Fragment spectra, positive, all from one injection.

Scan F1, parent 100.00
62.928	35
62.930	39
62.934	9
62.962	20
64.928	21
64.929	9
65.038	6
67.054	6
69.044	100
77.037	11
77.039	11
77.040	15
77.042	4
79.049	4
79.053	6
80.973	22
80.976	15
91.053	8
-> Not annotated. RT 14.9 min.

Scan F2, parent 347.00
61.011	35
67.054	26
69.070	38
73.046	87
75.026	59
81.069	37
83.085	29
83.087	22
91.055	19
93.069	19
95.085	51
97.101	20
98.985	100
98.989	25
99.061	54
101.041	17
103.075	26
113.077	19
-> By mass alone: 103.075 C5H11O2+, 69.070 C5H9+. RT 14.9 min.

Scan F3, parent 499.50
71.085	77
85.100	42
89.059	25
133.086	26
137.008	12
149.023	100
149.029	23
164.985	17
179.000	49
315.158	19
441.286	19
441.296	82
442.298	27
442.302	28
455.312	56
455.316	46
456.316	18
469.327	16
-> Unknown. RT 14.8 min.

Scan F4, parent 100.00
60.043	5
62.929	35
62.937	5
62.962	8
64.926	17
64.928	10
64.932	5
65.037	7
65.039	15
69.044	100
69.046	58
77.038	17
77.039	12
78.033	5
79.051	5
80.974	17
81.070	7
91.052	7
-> No confident match or formula. RT 14.8 min.

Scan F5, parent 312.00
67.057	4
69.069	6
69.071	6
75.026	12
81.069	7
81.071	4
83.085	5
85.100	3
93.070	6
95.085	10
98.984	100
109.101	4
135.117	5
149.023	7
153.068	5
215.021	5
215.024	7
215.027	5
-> By mass alone: 149.023 C8H5O3+, 93.070 C7H9+. RT 14.8 min.

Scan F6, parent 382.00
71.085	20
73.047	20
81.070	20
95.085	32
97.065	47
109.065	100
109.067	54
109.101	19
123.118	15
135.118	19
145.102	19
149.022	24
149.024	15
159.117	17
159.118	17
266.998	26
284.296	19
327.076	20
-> By mass alone: 159.117 C12H15+, 109.101 C8H13+, 109.065 C7H9O+, 97.065 C6H9O+, 81.070 C6H9+. RT 14.8 min.

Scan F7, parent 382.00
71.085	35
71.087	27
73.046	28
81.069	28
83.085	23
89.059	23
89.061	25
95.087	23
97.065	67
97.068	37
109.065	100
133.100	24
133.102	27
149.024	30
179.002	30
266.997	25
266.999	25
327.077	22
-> By mass alone: 109.065 C7H9O+, 97.065 C6H9O+, 83.085 C6H11+. RT 14.8 min.

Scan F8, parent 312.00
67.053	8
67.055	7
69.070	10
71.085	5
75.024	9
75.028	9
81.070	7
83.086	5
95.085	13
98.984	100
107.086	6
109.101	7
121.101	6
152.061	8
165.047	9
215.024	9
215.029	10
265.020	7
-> By mass alone: 109.101 C8H13+, 81.070 C6H9+, 69.070 C5H9+. RT 14.8 min.

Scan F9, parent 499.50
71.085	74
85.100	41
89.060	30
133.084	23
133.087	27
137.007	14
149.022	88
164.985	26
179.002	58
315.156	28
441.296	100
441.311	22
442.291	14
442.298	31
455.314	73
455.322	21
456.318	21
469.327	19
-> By mass alone: 89.060 C4H9O2+. Often a marker: 89.060 (polyethylene glycol unit); isomers are possible. RT 14.8 min.

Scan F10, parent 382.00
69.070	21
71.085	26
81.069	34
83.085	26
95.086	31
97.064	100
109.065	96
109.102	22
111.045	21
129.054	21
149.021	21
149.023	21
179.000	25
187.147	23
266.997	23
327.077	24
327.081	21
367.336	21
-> By mass alone: 149.023 C8H5O3+, 109.065 C7H9O+, 95.086 C7H11+, 83.085 C6H11+, 69.070 C5H9+. Often a marker: 149.023 (phthalate); isomers are possible. RT 14.8 min.

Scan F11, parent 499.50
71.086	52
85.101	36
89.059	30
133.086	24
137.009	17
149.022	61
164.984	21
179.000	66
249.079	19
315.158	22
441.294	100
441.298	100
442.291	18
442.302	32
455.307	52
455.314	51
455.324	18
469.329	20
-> By mass alone: 85.101 C6H13+, 71.086 C5H11+. RT 14.8 min.

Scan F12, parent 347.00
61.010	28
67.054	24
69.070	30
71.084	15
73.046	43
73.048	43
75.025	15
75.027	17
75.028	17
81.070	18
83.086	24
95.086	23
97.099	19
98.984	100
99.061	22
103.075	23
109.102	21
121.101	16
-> By mass alone: 121.101 C9H13+, 95.086 C7H11+, 81.070 C6H9+, 69.070 C5H9+. RT 14.8 min.

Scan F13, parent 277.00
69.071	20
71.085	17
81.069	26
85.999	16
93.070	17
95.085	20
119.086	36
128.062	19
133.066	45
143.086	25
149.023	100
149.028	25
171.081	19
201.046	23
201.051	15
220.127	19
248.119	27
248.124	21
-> By mass alone: 93.070 C7H9+. RT 14.9 min.

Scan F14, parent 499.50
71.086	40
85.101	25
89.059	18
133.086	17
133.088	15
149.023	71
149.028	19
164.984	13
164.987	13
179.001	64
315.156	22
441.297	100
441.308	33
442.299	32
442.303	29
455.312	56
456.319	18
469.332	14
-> By mass alone: 85.101 C6H13+, 71.086 C5H11+. RT 14.9 min.

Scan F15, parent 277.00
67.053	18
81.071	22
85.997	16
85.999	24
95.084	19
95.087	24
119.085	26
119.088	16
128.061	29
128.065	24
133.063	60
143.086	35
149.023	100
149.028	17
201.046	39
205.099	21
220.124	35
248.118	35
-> Unassigned. RT 14.9 min.

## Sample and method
Organism listed for the study: Water
Method: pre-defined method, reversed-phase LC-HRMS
Material: drinking water passive sampler extract
Keywords: Network
Repository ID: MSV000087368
